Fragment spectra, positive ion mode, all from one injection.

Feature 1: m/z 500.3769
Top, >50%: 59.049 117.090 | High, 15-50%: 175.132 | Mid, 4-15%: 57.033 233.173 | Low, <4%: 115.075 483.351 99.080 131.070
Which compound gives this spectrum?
Fragments: 233.173 C12H25O4+, 175.132 C9H19O3+, 117.090 C6H13O2+, 59.049 C3H7O+, 57.033 C3H5O+. [M+NH4]+ of C24H50O9, probably PPG (8), CC(O)COC(C)COC(C)COC(C)COC(C)COC(C)COC(C)COC(C)CO. Confidence 0.72. Retention time: 444 s.
Chance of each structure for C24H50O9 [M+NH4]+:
  PPG (8), CC(O)COC(C)COC(C)COC(C)COC(C)COC(C)COC(C)COC(C)CO (0.72)
  CC(O)COC(C)COC(C)COC(C)COCC(C)OCC(C)OCC(C)OCC(C)O (0.06)
  something else (0.22)

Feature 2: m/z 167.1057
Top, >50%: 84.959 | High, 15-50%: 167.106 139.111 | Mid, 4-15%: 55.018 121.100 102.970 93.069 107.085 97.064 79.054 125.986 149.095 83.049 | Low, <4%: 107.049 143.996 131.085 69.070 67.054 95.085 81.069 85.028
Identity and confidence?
Neutral losses: CO to 139.111. Peaks explained: 139.111 C9H15O+, 93.069 C7H9+, 55.018 C3H3O+. The ion is C10H15O2+. Some main peaks are unassigned, so the spectrum may be mixed. Retention time: 447 s.

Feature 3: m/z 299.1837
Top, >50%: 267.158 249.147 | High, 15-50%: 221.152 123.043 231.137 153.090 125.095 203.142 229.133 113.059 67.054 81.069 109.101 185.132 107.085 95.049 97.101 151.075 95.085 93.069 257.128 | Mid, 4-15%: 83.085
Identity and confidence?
Neutral losses: CH4O to 267.158. Main product ions: 267.158 C15H23O4+, 249.147 C15H21O3+, 231.137 C15H19O2+, 221.152 C14H21O2+, 153.090 C9H13O2+, 123.043 C7H7O2+. C16H27O5+; most likely C16H26O5 as [M+H]+. No structure assigned. Confidence 0.88. Retention time: 475 s.

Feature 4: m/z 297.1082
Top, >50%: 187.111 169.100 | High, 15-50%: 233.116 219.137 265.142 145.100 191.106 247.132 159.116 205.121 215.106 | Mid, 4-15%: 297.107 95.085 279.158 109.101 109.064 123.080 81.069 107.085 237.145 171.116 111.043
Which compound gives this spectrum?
C13H22KO5+; most likely C13H22O5 as [M+K]+. No structure assigned. This ion alone may not settle the call. Confidence 0.89. Retention time: 448 s.

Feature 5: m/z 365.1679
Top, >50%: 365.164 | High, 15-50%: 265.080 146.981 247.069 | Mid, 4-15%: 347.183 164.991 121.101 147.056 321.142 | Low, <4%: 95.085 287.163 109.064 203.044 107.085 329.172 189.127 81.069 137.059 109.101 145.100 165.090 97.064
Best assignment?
Low-mass fragments fit 109.064 C7H9O+, 107.085 C8H11+, 95.085 C7H11+. Formula candidates: C14H31NaO7P+ 0.12. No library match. Retention time: 467 s.

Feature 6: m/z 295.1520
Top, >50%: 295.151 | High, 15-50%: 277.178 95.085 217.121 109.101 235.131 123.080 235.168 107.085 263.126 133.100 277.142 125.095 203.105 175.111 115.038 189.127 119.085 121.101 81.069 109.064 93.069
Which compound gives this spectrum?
Neutral losses: H2O to 277.142, CH4O to 263.126, C2H4O2 to 235.131, C6H10O5 to 133.100. Assigned ions: 235.131 C14H19O3+, 217.121 C14H17O2+, 109.101 C8H13+, 95.085 C7H11+. C16H23O5+; most likely C16H22O5 as [M+H]+. No structure assigned. Confidence 0.72. Retention time: 442 s.

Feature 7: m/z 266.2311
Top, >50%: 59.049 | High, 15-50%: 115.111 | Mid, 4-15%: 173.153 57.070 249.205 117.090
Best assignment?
Fragments: 249.205 C13H29O4+, 173.153 C10H21O2+, 117.090 C6H13O2+, 115.111 C7H15O+, 59.049 C3H7O+, 57.070 C4H9+. [M+NH4]+ of C13H28O4; a weak lead is Tri(propylene glycol) butyl ether, CCCCOCC(C)OCC(C)OCC(C)O or something close to it. Likely class: Organooxygen compounds. Confidence 0.56. Retention time: 461 s.
Chance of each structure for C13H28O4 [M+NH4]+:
  Tri(propylene glycol) butyl ether, CCCCOCC(C)OCC(C)OCC(C)O (0.37)
  3-[3-(3-butoxypropoxy)propoxy]propan-1-ol, CCCCOCCCOCCCOCCCO (0.14)
  something else (0.49)

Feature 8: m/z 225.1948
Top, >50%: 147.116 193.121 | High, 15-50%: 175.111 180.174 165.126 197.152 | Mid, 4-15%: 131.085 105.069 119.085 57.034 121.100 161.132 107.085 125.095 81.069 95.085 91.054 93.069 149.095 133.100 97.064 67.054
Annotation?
Neutral losses: CH3NO to 180.174. [M+H]+ of C13H24N2O; a weak lead is Dicyclohexylurea, O=C(NC1CCCCC1)NC1CCCCC1 or something close to it. This scan alone may not settle the call. Confidence 0.67. Retention time: 459 s.
Chance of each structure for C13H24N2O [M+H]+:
  Dicyclohexylurea, O=C(NC1CCCCC1)NC1CCCCC1 (0.45)
  something else (0.55)

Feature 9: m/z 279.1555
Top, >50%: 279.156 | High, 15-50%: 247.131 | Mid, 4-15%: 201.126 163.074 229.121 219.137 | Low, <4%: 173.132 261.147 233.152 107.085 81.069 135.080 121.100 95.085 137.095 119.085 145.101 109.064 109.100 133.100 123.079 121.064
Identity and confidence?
The ion is C14H24NaO4+. This ion alone may not settle the call. Confidence 0.98. Retention time: 470 s.

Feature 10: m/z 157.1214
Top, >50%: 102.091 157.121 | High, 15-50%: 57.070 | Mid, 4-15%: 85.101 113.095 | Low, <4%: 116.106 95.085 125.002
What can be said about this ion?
Main product ions: 113.095 C7H13O+, 85.101 C6H13+, 57.070 C4H9+. Best ion formula, uncertain: C9H17O2+. Retention time: 456 s.

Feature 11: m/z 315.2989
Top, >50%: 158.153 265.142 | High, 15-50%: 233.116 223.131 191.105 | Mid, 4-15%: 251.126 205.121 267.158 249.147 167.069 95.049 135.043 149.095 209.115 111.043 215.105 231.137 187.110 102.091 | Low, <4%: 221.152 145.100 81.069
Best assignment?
Fragments: 158.153 C9H20NO+, 95.049 C6H7O+. The ion is C18H39N2O2+. Some main peaks are unassigned, so the spectrum may be mixed. Retention time: 458 s.

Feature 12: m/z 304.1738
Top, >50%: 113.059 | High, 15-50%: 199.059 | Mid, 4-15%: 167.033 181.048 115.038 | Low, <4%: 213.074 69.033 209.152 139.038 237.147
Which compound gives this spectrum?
Assigned ions: 167.033 C8H7O4+, 115.038 C5H7O3+, 113.059 C6H9O2+. [M+NH4]+ of C14H22O6; best candidate, uncertain: C=C(C)C(=O)OCCOCCOCCOC(=O)C(=C)C. Likely class: Carboxylic acids and derivatives. Confidence 0.55. Retention time: 474 s.
Chance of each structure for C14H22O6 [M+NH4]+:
  C=C(C)C(=O)OCCOCCOCCOC(=O)C(=C)C (0.55)
  8-[2-(2-methylprop-2-enoyloxy)ethoxy]-8-oxooctanoic acid, C=C(C)C(=O)OCCOC(=O)CCCCCCC(=O)O (0.03)
  something else (0.42)

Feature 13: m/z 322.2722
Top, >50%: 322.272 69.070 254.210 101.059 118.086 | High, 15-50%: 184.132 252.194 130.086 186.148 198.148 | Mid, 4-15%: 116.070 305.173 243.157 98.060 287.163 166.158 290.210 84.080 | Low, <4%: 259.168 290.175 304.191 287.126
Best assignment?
Neutral losses: C5H8 to 254.210. Peaks explained: 254.210 C15H28NO2+, 69.070 C5H9+. C20H36NO2+; most likely C20H35NO2 as [M+H]+. No structure assigned. Confidence 0.87. Retention time: 459 s.

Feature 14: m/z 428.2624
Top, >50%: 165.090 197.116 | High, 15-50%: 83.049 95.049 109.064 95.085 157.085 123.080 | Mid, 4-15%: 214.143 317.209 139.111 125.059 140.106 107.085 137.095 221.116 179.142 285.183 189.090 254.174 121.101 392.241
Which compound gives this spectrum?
Main product ions: 197.116 C11H17O3+, 165.090 C10H13O2+, 83.049 C5H7O+. C22H38NO7+; most likely C22H37NO7 as [M+H]+. No structure assigned. Confidence 0.89. Retention time: 479 s.

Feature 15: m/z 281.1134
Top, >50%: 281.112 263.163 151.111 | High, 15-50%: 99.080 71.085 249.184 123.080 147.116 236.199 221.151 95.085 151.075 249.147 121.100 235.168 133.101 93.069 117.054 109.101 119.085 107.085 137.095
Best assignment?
Low-mass fragments fit 151.111 C10H15O+, 99.080 C6H11O+, 71.085 C5H11+. No formula scored well. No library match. Retention time: 488 s.

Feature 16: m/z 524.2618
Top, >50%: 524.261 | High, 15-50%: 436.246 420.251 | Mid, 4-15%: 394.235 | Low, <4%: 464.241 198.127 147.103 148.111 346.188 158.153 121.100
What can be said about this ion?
Assigned ions: 464.241 C28H34NO5+, 436.246 C27H34NO4+, 420.251 C27H34NO3+, 394.235 C25H32NO3+, 198.127 C14H16N+. Best ion formula, uncertain: C30H38NO7+. Confidence 0.69. Retention time: 458 s.

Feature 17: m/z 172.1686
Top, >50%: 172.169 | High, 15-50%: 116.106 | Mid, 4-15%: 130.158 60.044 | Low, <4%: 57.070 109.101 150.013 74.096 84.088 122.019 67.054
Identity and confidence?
Neutral losses: C2H2O to 130.158, C4H8 to 116.106. Fragment formulas: 130.158 C8H20N+, 116.106 C6H14NO+, 60.044 C2H6NO+, 57.070 C4H9+. [M+H]+ of C10H21NO, probably N,N-Dibutylacetamide, CCCCN(CCCC)C(C)=O. Confidence 0.71. Retention time: 471 s.
Chance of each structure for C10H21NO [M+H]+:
  N,N-Dibutylacetamide, CCCCN(CCCC)C(C)=O (0.71)
  something else (0.29)

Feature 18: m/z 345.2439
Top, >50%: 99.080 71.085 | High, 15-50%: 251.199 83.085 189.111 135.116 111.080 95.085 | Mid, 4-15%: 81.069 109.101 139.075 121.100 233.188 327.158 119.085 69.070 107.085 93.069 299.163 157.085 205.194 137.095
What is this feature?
Low-mass fragments fit 99.080 C6H11O+, 83.085 C6H11+, 71.085 C5H11+. Formula candidates: C19H37O3S+ 0.38. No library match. Retention time: 474 s.

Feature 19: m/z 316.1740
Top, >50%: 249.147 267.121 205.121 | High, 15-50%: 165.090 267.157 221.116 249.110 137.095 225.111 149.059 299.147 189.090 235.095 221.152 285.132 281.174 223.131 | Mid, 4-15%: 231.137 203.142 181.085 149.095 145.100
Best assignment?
Neutral losses: NH3 to 299.147, CH5N to 285.132, C3H9NO2 to 225.111. The ion is C15H26NO6+. Confidence 1.00. Retention time: 471 s.

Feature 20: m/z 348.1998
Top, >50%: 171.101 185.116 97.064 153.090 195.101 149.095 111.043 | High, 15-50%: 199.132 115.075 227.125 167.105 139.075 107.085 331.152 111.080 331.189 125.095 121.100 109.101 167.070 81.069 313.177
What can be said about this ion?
Assigned ions: 185.116 C10H17O3+, 171.101 C9H15O3+, 153.090 C9H13O2+, 149.095 C10H13O+, 111.043 C6H7O2+, 97.064 C6H9O+. Best ion formula, uncertain: C16H30NO7+. Confidence 0.52. Retention time: 444 s.

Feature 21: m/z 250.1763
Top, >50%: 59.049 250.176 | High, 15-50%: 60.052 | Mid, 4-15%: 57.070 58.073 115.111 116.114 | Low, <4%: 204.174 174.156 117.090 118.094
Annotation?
[M+Na]+ of C13H25NO2; a weak lead is 13-aminotridec-8-enoic acid, NCCCCC=CCCCCCCC(=O)O or something close to it. Likely class: Fatty Acyls. This ion alone may not settle the call. Confidence 0.62. Retention time: 461 s.

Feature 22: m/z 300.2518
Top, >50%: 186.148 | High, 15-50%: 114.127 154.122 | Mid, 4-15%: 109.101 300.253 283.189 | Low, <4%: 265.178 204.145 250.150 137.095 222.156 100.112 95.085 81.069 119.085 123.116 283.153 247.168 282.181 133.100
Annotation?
Fragment formulas: 186.148 C10H20NO2+, 154.122 C9H16NO+, 114.127 C7H16N+, 109.101 C8H13+. Best ion formula, uncertain: C17H34NO3+. Confidence 0.86. Retention time: 446 s.

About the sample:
Listed for the study as a whole: environmental samples, Synechococcus
MS platform: Q Exactive Plus
Preparation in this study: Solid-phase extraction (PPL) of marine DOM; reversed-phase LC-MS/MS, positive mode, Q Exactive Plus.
Method: positive mode MS2, Q Exactive Plus
Material: marine dissolved organic matter mixed with algal extract
Title: DOM Inter-Laboratory-LCMS-2021-Lab030
MassIVE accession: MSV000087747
